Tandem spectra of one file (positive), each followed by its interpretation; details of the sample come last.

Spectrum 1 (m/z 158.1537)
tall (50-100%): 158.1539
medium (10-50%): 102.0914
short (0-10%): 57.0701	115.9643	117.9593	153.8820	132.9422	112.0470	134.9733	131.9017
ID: Tentative composition C9H20NO+. This spectrum alone may not be enough to confirm it. Estimated probability 0.84. It comes off at 16.3 min.
Annotated peaks: 57.0701 C4H9+ | 102.0914 C5H12NO+ loss of C4H8 | 158.1539 precursor

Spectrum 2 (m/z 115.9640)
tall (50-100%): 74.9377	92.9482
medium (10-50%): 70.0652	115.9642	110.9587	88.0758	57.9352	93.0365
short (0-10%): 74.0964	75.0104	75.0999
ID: Reads as inorganic or metal-containing ion. Estimated probability 0.80. It comes off at 16.3 min.

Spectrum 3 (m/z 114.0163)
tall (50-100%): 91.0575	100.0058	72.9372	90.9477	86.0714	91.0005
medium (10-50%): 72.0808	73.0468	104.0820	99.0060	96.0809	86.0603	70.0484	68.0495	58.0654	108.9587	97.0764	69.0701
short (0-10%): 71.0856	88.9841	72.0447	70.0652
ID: No formula scored well. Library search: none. It comes off at 16.3 min.

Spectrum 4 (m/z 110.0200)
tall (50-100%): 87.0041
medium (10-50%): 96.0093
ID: Probably not a sample metabolite as such: magnesium adduct ion, MgC2H4N3O+. Estimated probability 0.92. It comes off at 16.3 min.

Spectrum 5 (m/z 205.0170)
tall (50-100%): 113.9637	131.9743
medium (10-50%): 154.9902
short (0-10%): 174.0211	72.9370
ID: Reads as inorganic or metal-containing ion. Estimated probability 0.80. It comes off at 16.3 min.

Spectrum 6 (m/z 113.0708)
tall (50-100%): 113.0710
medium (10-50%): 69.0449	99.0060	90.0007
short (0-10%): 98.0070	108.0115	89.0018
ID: Ion C5H9N2O+, likely [M+H]+ of C5H8N2O; structure open. It comes off at 16.3 min.

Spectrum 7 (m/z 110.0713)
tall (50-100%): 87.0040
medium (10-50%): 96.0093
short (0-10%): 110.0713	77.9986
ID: Tentative composition C5H8N3+. This scan alone may not settle the call. Much of the strong signal is not assigned to this ion. It comes off at 16.4 min.

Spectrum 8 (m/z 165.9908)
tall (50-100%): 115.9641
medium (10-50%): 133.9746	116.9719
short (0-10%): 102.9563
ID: Reads as inorganic or metal-containing ion. Estimated probability 0.80. It comes off at 16.4 min.

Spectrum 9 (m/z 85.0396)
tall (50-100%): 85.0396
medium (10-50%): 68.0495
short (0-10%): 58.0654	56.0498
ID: Tentative composition C3H5N2O+. This scan alone may not settle the call. It comes off at 16.4 min.

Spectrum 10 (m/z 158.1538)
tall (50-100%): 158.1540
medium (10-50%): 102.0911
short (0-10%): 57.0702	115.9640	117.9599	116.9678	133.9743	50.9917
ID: Tentative composition C9H20NO+. May be an in-source fragment. Estimated probability 0.72. It comes off at 16.4 min.
Annotated peaks: 57.0702 C4H9+ | 102.0911 C5H12NO+ loss of C4H8 | 158.1540 precursor

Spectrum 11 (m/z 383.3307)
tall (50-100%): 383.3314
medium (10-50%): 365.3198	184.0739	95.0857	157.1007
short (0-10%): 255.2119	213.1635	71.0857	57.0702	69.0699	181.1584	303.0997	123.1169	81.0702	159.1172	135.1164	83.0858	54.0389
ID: Losses from the precursor: H2O to 365.3198. Low-mass fragments fit 159.1172 C12H15+, 157.1007 C12H13+, 135.1164 C10H15+, 123.1169 C9H15+, 95.0857 C7H11+, 83.0858 C6H11+, 81.0702 C6H9+, 71.0857 C5H11+, 69.0699 C5H9+, 57.0702 C4H9+. No formula scored well. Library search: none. It comes off at 16.4 min.

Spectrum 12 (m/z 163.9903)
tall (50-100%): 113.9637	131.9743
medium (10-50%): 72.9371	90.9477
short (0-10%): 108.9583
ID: Reads as inorganic or metal-containing ion. Estimated probability 0.80. It comes off at 16.4 min.

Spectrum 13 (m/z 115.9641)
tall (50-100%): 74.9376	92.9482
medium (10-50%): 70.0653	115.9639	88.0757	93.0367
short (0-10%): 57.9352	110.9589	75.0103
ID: Reads as inorganic or metal-containing ion. This scan alone may not settle the call. Estimated probability 0.65. It comes off at 16.4 min.

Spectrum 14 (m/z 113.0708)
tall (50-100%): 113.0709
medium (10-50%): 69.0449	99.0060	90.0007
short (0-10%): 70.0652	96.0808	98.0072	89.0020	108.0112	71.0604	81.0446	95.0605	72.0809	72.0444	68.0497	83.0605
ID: Ion C5H9N2O+, likely [M+H]+ of C5H8N2O; structure open. It comes off at 16.5 min.

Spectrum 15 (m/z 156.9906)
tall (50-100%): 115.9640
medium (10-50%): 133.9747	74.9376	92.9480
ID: Reads as inorganic or metal-containing ion. Estimated probability 0.80. It comes off at 16.5 min.

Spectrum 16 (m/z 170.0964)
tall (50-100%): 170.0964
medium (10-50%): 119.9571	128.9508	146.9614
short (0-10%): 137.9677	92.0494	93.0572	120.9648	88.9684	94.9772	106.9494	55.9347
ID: The ion is C12H12N+. It comes off at 16.5 min.

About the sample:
Organism: Homo sapiens
Method: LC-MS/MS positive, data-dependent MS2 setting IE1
Material: meconium
Dataset: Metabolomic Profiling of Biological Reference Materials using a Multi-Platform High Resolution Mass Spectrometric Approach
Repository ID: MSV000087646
